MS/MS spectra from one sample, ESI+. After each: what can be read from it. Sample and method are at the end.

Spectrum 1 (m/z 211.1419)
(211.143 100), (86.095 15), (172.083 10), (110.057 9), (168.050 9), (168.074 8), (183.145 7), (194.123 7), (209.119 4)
The ion is C11H19N2O2+. This scan alone may not settle the call. Elutes at 8.6 min.

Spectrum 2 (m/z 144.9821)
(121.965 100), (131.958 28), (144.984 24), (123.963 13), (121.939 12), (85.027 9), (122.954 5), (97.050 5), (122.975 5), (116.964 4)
Likely inorganic or metal-containing ion. Elutes at 8.9 min.

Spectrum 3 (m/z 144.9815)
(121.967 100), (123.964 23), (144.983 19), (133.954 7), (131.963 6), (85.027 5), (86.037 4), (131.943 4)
Likely inorganic or metal-containing ion. Elutes at 8.9 min.

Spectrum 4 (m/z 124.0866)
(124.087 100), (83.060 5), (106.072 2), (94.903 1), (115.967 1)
Tentative composition C6H10N3+. Elutes at 9.0 min.
Annotated peaks: m/z 83.060 C4H7N2+ loss of C2H3N; m/z 124.087 C6H10N3+ (precursor)

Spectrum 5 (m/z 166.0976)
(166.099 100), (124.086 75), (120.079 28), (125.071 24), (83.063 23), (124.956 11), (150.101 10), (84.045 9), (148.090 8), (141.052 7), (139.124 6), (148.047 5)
Tentative composition C8H12N3O+. Elutes at 9.3 min.
Annotated peaks: m/z 84.045 C4H6NO+ loss of C4H6N2; m/z 124.086 C6H10N3+ loss of C2H2O; m/z 125.071 C6H9N2O+ loss of C2H3N; m/z 166.099 C8H12N3O+ (precursor)

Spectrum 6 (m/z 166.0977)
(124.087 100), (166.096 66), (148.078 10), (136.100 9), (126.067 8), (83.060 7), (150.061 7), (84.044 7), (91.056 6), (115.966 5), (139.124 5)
C8H12N3O+; most likely C8H11N3O as [M+H]+. No structure assigned. This scan alone may not settle the call. Elutes at 9.3 min.
Annotated peaks: m/z 83.060 C4H7N2+ loss of C4H5NO; m/z 84.044 C4H6NO+ loss of C4H6N2; m/z 124.087 C6H10N3+ loss of C2H2O; m/z 126.067 C5H8N3O+ loss of C3H4; m/z 166.096 C8H12N3O+ (precursor)
Structure candidates for C8H11N3O [M+H]+, most likely first: CC(=O)Nc1cnc(C)nc1C (in silico), p=6%; N-(2,5-dimethylpyrimidin-4-yl)acetamide, CC(=O)Nc1nc(C)ncc1C (in silico), p=5%; N-(4,6-dimethylpyrimidin-2-yl)acetamide, CC(=O)Nc1nc(C)cc(C)n1, p=5%; 1-(4,6-dimethyl-1,3,5-triazin-2-yl)propan-2-one, CC(=O)Cc1nc(C)nc(C)n1, p=5%; not listed, p=79%

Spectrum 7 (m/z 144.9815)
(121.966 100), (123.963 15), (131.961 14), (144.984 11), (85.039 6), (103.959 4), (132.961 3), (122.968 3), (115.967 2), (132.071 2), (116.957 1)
Likely inorganic or metal-containing ion. Elutes at 9.4 min.

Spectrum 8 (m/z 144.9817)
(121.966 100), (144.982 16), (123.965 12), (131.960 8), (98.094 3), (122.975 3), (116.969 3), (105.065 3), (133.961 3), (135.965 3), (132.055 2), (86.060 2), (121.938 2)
Likely inorganic or metal-containing ion. Elutes at 9.4 min.

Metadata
Instrument: maXis 4G
Run details: run type: blank
Study: AMG Bloom Attack
Accession: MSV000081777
